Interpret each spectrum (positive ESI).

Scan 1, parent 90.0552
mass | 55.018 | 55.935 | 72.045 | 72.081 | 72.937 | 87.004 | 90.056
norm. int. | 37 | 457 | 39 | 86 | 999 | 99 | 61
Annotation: Tentative composition C3H8NO2+. Much of the strong signal is not assigned to this ion. Eluted at 4.9 min.

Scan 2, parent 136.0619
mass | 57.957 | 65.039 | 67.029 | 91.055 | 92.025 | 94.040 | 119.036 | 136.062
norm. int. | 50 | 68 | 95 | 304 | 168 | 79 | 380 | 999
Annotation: Precursor loses NH3 to 119.036. Small ions: 119.036 C5H3N4+, 94.040 C4H4N3+, 92.025 C4H2N3+, 91.055 C7H7+, 67.029 C3H3N2+. Possible markers: 91.055 (benzyl or tropylium). Formula: undetermined. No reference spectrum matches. Eluted at 4.8 min.

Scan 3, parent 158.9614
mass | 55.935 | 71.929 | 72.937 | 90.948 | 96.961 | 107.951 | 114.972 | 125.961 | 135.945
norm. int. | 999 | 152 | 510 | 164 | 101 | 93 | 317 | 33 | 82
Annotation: Likely inorganic or metal-containing ion. Confidence 0.80. Eluted at 4.9 min.

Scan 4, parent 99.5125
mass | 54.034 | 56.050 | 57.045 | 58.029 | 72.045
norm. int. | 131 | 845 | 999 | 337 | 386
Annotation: Formula: undetermined. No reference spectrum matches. Eluted at 4.8 min.

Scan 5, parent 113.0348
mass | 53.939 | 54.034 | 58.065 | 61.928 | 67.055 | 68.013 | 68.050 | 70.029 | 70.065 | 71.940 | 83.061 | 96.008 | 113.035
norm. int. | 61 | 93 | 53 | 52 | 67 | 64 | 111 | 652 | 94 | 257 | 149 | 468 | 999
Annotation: Precursor loses NH3 to 96.008, HNCO to 70.029. [M+H]+ of C4H4N2O2, probably Uracil, O=c1cc[nH]c(=O)[nH]1. Confidence 0.72. Eluted at 4.8 min.
Possible structures for C4H4N2O2 [M+H]+ (probability): 0.72 Uracil, O=c1cc[nH]c(=O)[nH]1; 0.04 4-iminooxazin-3-one, N=c1cco[nH]c1=O; 0.24 not listed

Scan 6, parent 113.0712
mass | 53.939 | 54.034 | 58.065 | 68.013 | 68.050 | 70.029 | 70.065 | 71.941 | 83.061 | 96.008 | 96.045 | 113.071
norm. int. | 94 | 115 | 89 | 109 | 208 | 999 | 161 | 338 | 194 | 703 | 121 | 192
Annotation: Precursor loses NH3 to 96.045, CH2O to 83.061, HNCO to 70.065, CH3NO to 68.050. Tentative composition C5H9N2O+. Confidence 0.71. Eluted at 4.8 min.

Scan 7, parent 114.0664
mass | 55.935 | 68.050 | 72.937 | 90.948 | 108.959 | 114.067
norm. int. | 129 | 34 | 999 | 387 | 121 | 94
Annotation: Tentative composition C4H8N3O+. A better scan would help confirm this. Much of the strong signal is not assigned to this ion. Eluted at 4.8 min.

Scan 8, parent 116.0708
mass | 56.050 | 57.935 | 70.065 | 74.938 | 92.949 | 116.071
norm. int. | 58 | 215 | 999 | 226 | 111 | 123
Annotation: Precursor loses CH2O2 to 70.065. [M+H]+ of C5H9NO2, probably Proline, O=C(O)C1CCCN1. Class: Carboxylic acids and derivatives. Confidence 0.90. Eluted at 4.8 min.
Possible structures for C5H9NO2 [M+H]+ (probability): 0.90 Proline, O=C(O)C1CCCN1; 0.10 not listed

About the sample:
Mass spectrometer: Orbitrap Fusion Lumos
Preparation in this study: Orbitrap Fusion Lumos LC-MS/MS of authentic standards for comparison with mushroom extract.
Study design: Aryl hydrocarbon receptor modulators were sought in white button mushrooms.
Material: 2,2-dithiobis(benzothiazole)
Run type: standard
Data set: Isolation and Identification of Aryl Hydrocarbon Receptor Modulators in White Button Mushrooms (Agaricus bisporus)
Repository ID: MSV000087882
